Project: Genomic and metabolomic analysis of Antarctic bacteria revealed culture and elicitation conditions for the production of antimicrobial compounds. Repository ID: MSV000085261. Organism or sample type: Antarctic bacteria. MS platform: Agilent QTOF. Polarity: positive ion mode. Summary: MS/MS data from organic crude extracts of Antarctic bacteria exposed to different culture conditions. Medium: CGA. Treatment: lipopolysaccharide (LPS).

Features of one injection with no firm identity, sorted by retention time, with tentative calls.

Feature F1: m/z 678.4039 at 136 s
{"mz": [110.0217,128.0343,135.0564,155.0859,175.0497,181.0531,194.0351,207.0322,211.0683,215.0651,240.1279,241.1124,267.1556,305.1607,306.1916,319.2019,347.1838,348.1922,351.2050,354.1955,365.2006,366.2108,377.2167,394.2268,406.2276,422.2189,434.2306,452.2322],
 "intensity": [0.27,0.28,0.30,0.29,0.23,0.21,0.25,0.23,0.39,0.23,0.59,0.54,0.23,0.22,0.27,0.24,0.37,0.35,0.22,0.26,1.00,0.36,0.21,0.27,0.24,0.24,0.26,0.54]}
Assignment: C32H57N5NaO9+; most likely C32H57N5O9 as [M+Na]+. No structure assigned. Another ion of the same compound would help confirm this.

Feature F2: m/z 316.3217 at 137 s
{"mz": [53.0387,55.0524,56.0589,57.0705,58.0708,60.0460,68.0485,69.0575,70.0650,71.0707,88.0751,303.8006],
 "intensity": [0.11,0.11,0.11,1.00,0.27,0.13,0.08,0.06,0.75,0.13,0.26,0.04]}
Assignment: Fragment formulas: 70.0650 C4H8N+, 57.0705 C4H9+. [M+H]+ of C19H41NO2; a weak lead is 2-[2-hydroxyethyl(pentadecyl)amino]ethanol, CCCCCCCCCCCCCCCN(CCO)CCO or something close to it. Likely class: Organonitrogen compounds.
Structure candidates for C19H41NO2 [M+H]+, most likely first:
2-[2-hydroxyethyl(pentadecyl)amino]ethanol, CCCCCCCCCCCCCCCN(CCO)CCO: 54%
not listed: 46%

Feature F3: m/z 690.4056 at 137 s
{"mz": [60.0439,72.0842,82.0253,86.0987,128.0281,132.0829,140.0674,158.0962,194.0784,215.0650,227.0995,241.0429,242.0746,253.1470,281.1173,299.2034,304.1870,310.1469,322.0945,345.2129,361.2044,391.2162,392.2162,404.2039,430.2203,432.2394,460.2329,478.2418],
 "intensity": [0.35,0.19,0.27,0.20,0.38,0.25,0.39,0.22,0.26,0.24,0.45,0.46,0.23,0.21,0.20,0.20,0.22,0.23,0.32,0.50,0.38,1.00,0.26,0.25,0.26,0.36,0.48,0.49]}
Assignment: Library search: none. No confident formula. By mass alone: 158.0962 C11H12N+, 60.0439 C2H6NO+.

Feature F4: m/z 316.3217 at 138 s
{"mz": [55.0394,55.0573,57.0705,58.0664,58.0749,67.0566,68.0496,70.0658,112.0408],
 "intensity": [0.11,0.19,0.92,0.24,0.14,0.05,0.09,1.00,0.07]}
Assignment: Assigned ions: 70.0658 C4H8N+, 57.0705 C4H9+. [M+H]+ of C19H41NO2; a weak lead is 2-[2-hydroxyethyl(pentadecyl)amino]ethanol, CCCCCCCCCCCCCCCN(CCO)CCO or something close to it.
Structure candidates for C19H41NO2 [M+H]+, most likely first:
2-[2-hydroxyethyl(pentadecyl)amino]ethanol, CCCCCCCCCCCCCCCN(CCO)CCO: 55%
not listed: 45%

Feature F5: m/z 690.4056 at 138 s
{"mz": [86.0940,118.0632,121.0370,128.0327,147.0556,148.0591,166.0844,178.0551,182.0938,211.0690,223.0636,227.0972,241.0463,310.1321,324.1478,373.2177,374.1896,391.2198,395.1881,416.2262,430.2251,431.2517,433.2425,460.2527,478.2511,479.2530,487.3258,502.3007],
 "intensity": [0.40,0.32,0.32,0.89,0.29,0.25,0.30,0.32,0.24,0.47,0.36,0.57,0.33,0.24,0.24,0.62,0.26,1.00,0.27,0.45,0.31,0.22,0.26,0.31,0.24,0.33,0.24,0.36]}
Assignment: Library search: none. No confident formula. Mass differences fit C8H13NO5 to 487.3258.

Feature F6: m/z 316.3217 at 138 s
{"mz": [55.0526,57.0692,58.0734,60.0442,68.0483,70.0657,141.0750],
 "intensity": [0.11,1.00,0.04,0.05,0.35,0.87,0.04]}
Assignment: [M+H]+ of C19H41NO2; a weak lead is 2-[2-hydroxyethyl(pentadecyl)amino]ethanol, CCCCCCCCCCCCCCCN(CCO)CCO or something close to it.
Structure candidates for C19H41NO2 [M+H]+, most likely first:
2-[2-hydroxyethyl(pentadecyl)amino]ethanol, CCCCCCCCCCCCCCCN(CCO)CCO: 56%
not listed: 44%

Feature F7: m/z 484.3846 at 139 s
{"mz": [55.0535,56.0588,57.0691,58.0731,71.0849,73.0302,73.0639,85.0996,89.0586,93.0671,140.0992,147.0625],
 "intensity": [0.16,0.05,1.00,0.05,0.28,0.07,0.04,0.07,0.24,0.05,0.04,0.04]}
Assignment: Main product ions: 71.0849 C5H11+, 57.0691 C4H9+. [M+NH4]+ of C24H50O8; a weak lead is CCCCCCCCCCOCCOCCOCCOCCOCCOCCOCCO or something close to it.
Structure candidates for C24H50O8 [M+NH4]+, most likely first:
CCCCCCCCCCOCCOCCOCCOCCOCCOCCOCCO: 50%
CC(C)CCCCCCCOCCOCCOCCOCCOCCOCCOCCO: 5%
CCCCCCCCOCCOCCOCCOCCOCCOCCOCCOCC: 4%
not listed: 41%

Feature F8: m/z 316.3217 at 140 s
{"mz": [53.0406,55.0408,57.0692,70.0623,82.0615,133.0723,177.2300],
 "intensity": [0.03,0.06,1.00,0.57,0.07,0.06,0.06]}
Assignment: Composition C19H42NO2+; not identified further. This scan alone may not settle the call.
Structure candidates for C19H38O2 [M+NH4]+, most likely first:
FA 19:0, CCCCCCCCCCCCCCCCCCC(=O)O: 15%
pristanate, CC(C)CCCC(C)CCCC(C)CCCC(C)C(=O)O: 3%
not listed: 82%

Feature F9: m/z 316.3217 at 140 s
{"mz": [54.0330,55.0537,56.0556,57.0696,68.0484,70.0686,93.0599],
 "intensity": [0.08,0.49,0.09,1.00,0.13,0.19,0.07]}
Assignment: Fragment formulas: 57.0696 C4H9+, 55.0537 C4H7+. [M+H]+ of C19H41NO2; a weak lead is 2-[2-hydroxyethyl(pentadecyl)amino]ethanol, CCCCCCCCCCCCCCCN(CCO)CCO or something close to it.
Structure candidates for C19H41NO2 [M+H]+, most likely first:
2-[2-hydroxyethyl(pentadecyl)amino]ethanol, CCCCCCCCCCCCCCCN(CCO)CCO: 54%
not listed: 46%

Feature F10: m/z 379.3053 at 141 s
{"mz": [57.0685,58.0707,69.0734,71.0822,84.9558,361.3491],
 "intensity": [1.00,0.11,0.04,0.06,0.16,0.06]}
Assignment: Best ion formula, uncertain: C20H43O6+. Another ion of the same compound would help confirm this.

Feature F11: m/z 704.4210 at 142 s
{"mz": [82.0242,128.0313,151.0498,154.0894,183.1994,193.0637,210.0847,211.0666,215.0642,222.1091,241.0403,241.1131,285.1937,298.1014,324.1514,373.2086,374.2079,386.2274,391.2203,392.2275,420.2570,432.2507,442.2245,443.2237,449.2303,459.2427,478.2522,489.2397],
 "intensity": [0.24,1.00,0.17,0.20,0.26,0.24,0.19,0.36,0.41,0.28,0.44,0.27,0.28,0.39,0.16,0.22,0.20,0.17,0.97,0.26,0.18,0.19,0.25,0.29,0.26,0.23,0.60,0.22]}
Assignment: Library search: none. Ranked ion formulas (unconfirmed): C37H64NNaO8P+, score 0.09.

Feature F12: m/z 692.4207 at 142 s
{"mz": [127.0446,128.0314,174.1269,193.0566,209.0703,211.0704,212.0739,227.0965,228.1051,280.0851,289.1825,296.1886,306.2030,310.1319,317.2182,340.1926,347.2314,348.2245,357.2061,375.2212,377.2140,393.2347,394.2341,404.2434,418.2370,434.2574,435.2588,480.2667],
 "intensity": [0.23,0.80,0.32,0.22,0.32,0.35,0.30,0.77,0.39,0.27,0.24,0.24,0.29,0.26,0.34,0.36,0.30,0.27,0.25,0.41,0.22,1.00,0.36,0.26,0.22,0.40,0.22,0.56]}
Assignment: C33H59N5NaO9+; most likely C33H59N5O9 as [M+Na]+. No structure assigned. This scan alone may not settle the call.
Structure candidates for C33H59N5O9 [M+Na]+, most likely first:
Stephensiolide I, CCCCCCCCCCCC(=O)NC1C(=O)NC(CO)C(=O)NC(CO)C(=O)NC(C(C)C)C(=O)NC(C(C)CC)C(=O)OC1C: 11%
not listed: 89%

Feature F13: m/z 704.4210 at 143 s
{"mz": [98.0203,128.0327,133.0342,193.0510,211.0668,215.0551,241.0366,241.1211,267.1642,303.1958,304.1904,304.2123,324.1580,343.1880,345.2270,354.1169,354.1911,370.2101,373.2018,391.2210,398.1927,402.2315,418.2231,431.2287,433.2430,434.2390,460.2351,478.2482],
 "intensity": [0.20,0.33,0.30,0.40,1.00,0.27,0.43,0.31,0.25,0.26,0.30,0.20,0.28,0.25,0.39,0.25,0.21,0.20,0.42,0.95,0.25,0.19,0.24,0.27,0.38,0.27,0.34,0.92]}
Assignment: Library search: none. No confident formula.

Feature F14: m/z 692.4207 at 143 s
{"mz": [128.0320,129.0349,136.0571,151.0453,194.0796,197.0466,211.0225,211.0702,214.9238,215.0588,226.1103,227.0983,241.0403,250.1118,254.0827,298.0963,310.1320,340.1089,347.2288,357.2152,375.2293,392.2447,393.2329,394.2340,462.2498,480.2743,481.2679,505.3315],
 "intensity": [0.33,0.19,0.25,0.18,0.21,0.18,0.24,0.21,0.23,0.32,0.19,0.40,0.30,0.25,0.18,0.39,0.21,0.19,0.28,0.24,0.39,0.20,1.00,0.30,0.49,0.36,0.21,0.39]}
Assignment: C33H59N5NaO9+; most likely C33H59N5O9 as [M+Na]+. No structure assigned. This scan alone may not settle the call.

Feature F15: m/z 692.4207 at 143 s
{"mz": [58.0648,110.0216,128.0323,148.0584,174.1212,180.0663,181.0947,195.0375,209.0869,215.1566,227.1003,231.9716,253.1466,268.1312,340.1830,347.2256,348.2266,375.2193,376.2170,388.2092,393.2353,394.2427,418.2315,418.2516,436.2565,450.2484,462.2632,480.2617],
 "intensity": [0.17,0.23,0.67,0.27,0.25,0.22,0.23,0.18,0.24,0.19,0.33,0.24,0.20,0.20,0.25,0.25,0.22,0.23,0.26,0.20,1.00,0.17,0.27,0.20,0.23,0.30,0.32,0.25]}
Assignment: C33H59N5NaO9+; most likely C33H59N5O9 as [M+Na]+. No structure assigned. This scan alone may not settle the call.

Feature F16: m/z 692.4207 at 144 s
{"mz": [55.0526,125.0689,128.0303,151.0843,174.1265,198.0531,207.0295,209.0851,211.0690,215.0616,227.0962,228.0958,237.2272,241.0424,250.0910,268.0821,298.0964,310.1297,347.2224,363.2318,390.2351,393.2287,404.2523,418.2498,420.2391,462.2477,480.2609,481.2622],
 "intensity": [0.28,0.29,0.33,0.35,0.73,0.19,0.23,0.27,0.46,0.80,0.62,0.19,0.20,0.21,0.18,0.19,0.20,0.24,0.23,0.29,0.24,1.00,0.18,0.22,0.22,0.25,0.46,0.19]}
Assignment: C33H59N5NaO9+; most likely C33H59N5O9 as [M+Na]+. No structure assigned. This scan alone may not settle the call.

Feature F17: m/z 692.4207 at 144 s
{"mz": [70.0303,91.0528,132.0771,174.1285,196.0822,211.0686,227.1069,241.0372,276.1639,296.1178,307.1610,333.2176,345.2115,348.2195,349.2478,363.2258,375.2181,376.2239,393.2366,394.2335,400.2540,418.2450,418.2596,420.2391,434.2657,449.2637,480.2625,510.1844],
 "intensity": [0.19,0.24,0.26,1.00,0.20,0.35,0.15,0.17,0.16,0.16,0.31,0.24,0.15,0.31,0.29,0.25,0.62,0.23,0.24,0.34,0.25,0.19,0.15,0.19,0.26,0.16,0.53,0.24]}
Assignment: C33H59N5NaO9+; most likely C33H59N5O9 as [M+Na]+. No structure assigned. This scan alone may not settle the call.

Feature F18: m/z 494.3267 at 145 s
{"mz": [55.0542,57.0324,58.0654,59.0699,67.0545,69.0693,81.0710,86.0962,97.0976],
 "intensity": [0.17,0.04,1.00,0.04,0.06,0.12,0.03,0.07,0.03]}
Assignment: Best ion formula, uncertain: C24H49NO7P+. This scan alone may not settle the call.

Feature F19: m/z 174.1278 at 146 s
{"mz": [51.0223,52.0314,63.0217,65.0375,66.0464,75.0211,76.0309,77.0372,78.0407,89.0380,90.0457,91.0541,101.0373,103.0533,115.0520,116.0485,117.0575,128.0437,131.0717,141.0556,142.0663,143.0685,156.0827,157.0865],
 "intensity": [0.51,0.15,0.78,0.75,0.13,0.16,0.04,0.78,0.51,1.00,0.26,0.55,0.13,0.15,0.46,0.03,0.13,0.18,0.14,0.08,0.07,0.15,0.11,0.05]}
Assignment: Fragments: 89.0380 C7H5+, 77.0372 C6H5+, 63.0217 C5H3+. [M+H]+ of C12H15N; best candidate, uncertain: 2,2,4-Trimethyl-1,2-dihydroquinoline, CC1=CC(C)(C)Nc2ccccc21.
Structure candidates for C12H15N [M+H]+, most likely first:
2,2,4-Trimethyl-1,2-dihydroquinoline, CC1=CC(C)(C)Nc2ccccc21: 55%
not listed: 45%
